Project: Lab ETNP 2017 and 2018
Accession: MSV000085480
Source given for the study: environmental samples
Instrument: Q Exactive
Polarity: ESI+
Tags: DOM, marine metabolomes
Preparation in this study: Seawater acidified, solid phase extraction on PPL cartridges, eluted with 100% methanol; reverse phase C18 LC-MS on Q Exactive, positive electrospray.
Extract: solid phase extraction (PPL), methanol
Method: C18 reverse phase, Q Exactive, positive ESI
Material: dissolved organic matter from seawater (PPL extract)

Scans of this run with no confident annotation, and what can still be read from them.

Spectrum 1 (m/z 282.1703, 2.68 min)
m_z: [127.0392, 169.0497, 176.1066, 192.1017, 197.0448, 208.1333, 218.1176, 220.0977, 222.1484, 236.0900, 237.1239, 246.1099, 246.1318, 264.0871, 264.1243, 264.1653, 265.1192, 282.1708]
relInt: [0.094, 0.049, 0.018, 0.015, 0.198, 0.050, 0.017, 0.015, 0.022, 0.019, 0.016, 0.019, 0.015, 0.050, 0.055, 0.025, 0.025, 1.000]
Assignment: C15H24NO4+; most likely C15H23NO4 as [M+H]+. No structure assigned.

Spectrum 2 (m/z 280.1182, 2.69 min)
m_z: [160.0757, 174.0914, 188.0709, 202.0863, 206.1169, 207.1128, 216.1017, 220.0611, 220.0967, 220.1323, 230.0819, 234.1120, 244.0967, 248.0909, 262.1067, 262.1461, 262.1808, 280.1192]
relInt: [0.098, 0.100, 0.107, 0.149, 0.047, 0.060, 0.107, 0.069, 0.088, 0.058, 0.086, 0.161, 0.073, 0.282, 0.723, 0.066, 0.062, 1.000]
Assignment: Ion formula C14H18NO5+; adduct and structure open.

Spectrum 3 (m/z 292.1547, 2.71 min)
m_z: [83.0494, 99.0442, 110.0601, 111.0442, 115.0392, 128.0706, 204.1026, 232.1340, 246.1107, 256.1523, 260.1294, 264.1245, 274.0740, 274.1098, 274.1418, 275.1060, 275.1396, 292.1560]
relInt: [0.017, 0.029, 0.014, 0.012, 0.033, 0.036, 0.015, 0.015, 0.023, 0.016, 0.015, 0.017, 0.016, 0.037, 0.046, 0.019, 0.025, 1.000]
assignment: ["C5H7O+", "C5H7O2+", "C6H8NO+", "C6H7O2+", "C5H7O3+", "C6H10NO2+", "C12H14NO2+", "C14H18NO2+", null, null, "C15H18NO3+", null, null, null, null, null, null, "C16H22NO4+ (precursor)"]
Assignment: C16H22NO4+; most likely C16H21NO4 as [M+H]+. No structure assigned. Estimated probability 0.79.
Ranked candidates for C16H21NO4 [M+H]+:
4-cyano-4-(3,4-dimethoxyphenyl)-5-methylhexanoic acid, COc1ccc(C(C#N)(CCC(=O)O)C(C)C)cc1OC, p=0.09
CC(=O)C(C)N1C(=O)C(C(C)C)Oc2ccc(CO)cc21, p=0.04
CC(=O)C(C)N1C(=O)C(C(C)C)Oc2cc(CO)ccc21, p=0.03
something else, p=0.84

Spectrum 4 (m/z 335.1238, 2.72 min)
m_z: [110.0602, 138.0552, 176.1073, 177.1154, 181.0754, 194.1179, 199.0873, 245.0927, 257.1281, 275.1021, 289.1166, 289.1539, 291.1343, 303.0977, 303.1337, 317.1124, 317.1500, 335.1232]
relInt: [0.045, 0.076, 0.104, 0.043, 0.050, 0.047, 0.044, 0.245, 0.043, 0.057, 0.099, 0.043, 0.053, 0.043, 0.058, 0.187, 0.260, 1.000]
assignment: ["C6H8NO+", "C7H8NO2+", "C11H14NO+", "C11H15NO+•", "C12H9N2+", "C11H16NO2+", "C12H11N2O+", "C13H13N2O3+", "C15H17N2O2+", "C14H15N2O4+", null, null, "C15H19N2O4+", "C15H15N2O5+", null, null, null, "C16H19N2O6+ (precursor)"]
Assignment: Tentative composition C16H19N2O6+. Another ion of the same compound would help confirm this. Estimated probability 0.88.

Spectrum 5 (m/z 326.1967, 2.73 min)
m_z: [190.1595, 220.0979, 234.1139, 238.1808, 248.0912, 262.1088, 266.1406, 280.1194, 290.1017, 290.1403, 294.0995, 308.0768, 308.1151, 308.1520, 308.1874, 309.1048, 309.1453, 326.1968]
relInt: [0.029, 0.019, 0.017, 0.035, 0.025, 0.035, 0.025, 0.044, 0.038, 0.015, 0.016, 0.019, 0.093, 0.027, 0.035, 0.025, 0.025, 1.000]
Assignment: Likely calcium adduct ion: CaC11H32N3O5+. Estimated probability 0.59.

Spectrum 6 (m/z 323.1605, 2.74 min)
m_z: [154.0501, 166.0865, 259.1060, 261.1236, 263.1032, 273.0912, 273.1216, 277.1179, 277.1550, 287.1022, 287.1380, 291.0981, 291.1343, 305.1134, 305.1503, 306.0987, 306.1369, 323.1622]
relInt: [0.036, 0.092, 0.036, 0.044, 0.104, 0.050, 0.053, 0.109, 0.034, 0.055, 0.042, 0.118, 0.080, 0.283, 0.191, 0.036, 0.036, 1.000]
assignment: ["C7H8NO3+", "C9H12NO2+", null, "C14H17N2O3+", "C13H15N2O4+", null, null, "C14H17N2O4+", "C15H21N2O3+", null, null, null, "C15H19N2O4+", null, "C16H21N2O4+", null, null, "C16H23N2O5+ (precursor)"]
Assignment: Tentative composition C16H23N2O5+. This scan alone may not settle the call. Estimated probability 0.82.

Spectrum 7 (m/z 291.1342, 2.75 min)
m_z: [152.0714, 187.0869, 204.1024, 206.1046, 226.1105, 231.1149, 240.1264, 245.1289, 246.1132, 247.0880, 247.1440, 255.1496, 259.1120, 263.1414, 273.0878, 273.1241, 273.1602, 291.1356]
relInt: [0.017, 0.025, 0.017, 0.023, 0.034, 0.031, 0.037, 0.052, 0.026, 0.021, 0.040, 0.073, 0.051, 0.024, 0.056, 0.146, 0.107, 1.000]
assignment: ["C8H10NO2+", "C11H11N2O+", "C12H14NO2+", "C11H14N2O2+•", "C14H14N2O+•", null, null, "C14H17N2O2+", "C14H16NO3+", null, "C14H19N2O2+", null, null, null, null, "C15H17N2O3+", null, "C15H19N2O4+ (precursor)"]
Assignment: Tentative composition C15H19N2O4+. Estimated probability 0.79.

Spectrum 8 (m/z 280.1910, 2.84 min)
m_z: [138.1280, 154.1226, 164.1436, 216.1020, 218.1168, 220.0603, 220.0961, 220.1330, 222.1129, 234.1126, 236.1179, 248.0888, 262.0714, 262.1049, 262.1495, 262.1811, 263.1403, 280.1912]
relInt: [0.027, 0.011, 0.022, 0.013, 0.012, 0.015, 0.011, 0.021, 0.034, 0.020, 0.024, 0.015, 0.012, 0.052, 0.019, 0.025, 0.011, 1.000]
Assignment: Tentative composition C16H26NO3+.
